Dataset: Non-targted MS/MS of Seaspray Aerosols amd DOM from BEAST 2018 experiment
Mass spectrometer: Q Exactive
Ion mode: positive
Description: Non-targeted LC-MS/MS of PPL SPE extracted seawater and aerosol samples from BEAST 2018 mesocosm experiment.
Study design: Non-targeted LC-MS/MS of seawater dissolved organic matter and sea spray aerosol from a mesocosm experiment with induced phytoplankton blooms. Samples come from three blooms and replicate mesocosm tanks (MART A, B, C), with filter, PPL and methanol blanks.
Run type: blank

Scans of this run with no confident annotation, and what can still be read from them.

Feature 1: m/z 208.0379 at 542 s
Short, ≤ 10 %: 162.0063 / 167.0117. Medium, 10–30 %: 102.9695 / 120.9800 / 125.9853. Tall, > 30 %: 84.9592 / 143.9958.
Reads as calcium adduct ion (CaC7H10N3O2+). (p = 0.80)

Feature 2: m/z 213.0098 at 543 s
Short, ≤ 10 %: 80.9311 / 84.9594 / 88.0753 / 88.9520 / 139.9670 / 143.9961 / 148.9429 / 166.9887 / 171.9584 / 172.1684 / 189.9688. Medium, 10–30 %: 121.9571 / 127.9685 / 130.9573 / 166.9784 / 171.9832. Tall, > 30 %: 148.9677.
Reads as inorganic or metal-containing ion. (p = 0.80)

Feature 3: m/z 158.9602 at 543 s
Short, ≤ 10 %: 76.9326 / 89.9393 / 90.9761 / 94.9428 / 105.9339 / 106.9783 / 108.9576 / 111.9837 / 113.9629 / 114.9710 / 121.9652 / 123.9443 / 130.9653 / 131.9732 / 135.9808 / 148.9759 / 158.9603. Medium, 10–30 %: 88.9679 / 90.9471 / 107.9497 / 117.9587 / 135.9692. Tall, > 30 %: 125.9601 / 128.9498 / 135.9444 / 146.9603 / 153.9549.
Reads as inorganic or metal-containing ion. (p = 0.80)

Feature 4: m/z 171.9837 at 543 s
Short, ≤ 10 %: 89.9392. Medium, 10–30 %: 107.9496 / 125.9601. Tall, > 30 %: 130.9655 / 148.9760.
Reads as inorganic or metal-containing ion. (p = 0.80)

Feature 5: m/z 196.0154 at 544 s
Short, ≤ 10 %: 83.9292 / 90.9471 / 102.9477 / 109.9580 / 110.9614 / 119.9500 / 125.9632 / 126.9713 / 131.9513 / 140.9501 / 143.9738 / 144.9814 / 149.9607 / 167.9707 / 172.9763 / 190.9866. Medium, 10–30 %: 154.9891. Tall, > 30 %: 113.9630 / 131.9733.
Reads as inorganic or metal-containing ion. (p = 0.80)

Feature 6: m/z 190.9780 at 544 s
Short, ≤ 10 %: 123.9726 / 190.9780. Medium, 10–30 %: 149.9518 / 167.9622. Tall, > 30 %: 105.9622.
Reads as inorganic or metal-containing ion. (p = 0.80)

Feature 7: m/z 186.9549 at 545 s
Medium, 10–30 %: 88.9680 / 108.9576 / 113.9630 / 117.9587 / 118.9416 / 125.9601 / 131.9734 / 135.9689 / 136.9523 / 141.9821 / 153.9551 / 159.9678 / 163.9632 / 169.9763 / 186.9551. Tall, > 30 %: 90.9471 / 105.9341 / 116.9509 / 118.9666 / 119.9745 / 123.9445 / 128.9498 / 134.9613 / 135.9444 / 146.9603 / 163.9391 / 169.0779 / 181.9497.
Reads as inorganic or metal-containing ion. (p = 0.80)

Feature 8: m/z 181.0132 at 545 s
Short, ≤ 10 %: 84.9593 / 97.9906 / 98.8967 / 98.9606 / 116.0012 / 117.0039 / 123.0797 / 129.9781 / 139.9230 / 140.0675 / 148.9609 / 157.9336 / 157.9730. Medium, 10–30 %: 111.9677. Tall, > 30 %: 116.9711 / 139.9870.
Reads as inorganic or metal-containing ion. (p = 0.80)

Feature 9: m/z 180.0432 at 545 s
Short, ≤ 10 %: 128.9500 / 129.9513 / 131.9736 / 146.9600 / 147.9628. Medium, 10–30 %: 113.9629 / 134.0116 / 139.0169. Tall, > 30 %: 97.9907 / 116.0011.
Reads as calcium adduct ion (CaC6H10N3O+). (p = 0.79)

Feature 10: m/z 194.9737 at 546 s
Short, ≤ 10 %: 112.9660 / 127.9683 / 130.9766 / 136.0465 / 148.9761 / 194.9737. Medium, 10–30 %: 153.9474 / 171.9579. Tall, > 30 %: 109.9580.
Reads as inorganic or metal-containing ion. (p = 0.80)

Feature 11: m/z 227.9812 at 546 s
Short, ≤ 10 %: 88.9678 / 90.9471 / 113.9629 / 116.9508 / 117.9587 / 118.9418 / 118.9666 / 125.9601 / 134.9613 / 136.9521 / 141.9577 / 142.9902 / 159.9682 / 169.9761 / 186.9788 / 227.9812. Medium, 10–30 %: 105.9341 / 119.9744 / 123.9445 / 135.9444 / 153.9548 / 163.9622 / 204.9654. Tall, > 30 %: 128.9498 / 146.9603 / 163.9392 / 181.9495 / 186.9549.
Reads as inorganic or metal-containing ion. (p = 0.80)

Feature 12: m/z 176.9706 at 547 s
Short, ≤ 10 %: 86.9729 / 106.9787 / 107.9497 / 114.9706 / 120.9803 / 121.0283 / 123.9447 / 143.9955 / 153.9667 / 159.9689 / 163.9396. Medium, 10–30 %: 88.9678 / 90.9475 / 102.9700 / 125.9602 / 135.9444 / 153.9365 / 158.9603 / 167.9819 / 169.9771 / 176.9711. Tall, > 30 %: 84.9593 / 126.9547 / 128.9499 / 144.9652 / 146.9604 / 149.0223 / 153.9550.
Reads as inorganic or metal-containing ion. (p = 0.65)

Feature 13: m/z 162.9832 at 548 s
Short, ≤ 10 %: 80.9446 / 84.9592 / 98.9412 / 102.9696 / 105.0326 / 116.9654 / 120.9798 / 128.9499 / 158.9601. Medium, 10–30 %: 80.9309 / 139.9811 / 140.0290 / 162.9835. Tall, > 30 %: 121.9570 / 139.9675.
Reads as inorganic or metal-containing ion. (p = 0.80)

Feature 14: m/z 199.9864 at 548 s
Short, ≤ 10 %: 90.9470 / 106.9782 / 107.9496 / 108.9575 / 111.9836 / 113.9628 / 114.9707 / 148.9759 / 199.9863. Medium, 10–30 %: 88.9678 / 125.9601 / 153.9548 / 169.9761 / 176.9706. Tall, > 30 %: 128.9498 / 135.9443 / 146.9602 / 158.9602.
Reads as inorganic or metal-containing ion. (p = 0.80)

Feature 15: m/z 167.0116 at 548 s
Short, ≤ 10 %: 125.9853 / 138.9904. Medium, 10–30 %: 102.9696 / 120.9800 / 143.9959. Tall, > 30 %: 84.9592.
Reads as inorganic or metal-containing ion. (p = 0.80)

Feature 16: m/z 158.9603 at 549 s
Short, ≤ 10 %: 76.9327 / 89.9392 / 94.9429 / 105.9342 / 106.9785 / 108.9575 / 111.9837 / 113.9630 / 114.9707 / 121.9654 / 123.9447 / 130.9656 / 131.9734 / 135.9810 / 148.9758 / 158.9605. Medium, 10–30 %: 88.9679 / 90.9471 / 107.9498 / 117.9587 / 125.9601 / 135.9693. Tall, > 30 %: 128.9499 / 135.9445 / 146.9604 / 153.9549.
Reads as inorganic or metal-containing ion. (p = 0.80)

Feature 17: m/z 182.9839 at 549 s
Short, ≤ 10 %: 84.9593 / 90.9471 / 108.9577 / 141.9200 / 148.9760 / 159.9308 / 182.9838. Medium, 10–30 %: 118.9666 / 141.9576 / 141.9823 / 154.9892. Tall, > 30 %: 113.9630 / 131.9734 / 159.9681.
Reads as inorganic or metal-containing ion. (p = 0.80)

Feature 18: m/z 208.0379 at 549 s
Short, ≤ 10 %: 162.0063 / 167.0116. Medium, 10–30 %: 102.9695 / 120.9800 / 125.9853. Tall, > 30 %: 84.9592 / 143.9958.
Reads as calcium adduct ion (CaC7H10N3O2+). (p = 0.80)

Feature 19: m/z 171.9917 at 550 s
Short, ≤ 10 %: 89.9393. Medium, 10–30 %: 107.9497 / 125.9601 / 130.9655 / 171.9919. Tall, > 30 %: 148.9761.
Reads as inorganic or metal-containing ion. (p = 0.80)
